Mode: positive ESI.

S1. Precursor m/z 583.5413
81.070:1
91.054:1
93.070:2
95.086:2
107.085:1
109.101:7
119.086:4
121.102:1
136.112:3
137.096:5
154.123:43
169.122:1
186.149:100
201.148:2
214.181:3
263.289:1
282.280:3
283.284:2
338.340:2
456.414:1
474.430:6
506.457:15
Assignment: Tentative formulas, best first: C35H71N2O4+, score 0.75. Under C35H71N2O4+: main product ions: 506.457 C32H60NO3+, 186.149 C10H20NO2+, 154.123 C9H16NO+, 137.096 C9H13O+, 109.101 C8H13+. RT 707 s.

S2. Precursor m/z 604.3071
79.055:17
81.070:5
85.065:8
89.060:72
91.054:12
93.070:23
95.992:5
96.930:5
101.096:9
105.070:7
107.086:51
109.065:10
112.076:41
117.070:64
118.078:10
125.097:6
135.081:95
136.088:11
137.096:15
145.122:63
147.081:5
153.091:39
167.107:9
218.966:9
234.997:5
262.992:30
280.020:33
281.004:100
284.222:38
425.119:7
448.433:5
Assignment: Low-mass fragments fit 167.107 C10H15O2+, 153.091 C9H13O2+, 145.122 C8H17O2+, 137.096 C9H13O+, 135.081 C9H11O+, 125.097 C8H13O+, 117.070 C9H9+, 112.076 C6H10NO+, 109.065 C7H9O+, 107.086 C8H11+, 105.070 C8H9+, 101.096 C6H13O+, 93.070 C7H9+, 91.054 C7H7+, 89.060 C4H9O2+, 85.065 C5H9O+, 81.070 C6H9+, 79.055 C6H7+. Possible markers: 89.060 (polyethylene glycol unit). RT 751 s.

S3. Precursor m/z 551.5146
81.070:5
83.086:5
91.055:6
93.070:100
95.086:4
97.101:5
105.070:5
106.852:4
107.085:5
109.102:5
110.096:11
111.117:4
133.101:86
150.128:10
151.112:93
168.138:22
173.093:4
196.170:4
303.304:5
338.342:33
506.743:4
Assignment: Tentative formulas, best first: C34H67N2O3+, score 0.72. Top candidate: [M+H]+ of C34H66N2O3. Under C34H67N2O3+: main product ions: 338.342 C22H44NO+, 303.304 C22H39+, 196.170 C12H22NO+, 168.138 C10H18NO+, 151.112 C10H15O+, 150.128 C10H16N+, 133.101 C10H13+, 111.117 C8H15+, 110.096 C7H12N+, 109.102 C8H13+, 107.085 C8H11+, 105.070 C8H9+, 97.101 C7H13+, 95.086 C7H11+, 93.070 C7H9+, 91.055 C7H7+, 83.086 C6H11+, 81.070 C6H9+. RT 759 s.

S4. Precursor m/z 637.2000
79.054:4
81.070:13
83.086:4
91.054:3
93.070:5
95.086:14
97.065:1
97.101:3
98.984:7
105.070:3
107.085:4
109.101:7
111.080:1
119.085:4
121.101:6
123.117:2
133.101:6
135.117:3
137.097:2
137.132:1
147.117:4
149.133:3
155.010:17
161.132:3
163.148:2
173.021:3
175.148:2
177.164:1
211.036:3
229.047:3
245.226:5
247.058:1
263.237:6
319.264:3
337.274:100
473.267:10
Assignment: Low-mass fragments fit 133.101 C10H13+, 121.101 C9H13+, 109.101 C8H13+, 95.086 C7H11+, 93.070 C7H9+, 81.070 C6H9+. RT 788 s.

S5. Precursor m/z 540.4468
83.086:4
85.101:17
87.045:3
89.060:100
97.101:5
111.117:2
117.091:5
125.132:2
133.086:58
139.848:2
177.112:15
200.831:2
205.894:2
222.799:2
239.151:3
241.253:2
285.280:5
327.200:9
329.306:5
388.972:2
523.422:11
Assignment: Tentatively CCCCCCCCCCCCCCOCCOCCOCCOCCOCCOCCOCCO or a related isomer (C28H58O8, [M+NH4]+). RT 789 s.
Possible structures for C28H58O8 [M+NH4]+ (probability): CCCCCCCCCCCCCCOCCOCCOCCOCCOCCOCCOCCO, p=0.32; not listed, p=0.68
Peaks: 85.101 C6H13+; 97.101 C7H13+; 117.091 C6H13O2+; 285.280 C18H37O2+; 523.422 C28H59O8+ loss of NH3

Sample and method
Source given for the study: environmental samples
MS platform: Q Exactive
Study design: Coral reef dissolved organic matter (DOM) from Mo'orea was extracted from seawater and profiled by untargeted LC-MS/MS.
Method: Q Exactive LC-MS/MS, PPL extract
Setting: coral reef, Mo'orea
Material: seawater DOM (PPL extract)
Project: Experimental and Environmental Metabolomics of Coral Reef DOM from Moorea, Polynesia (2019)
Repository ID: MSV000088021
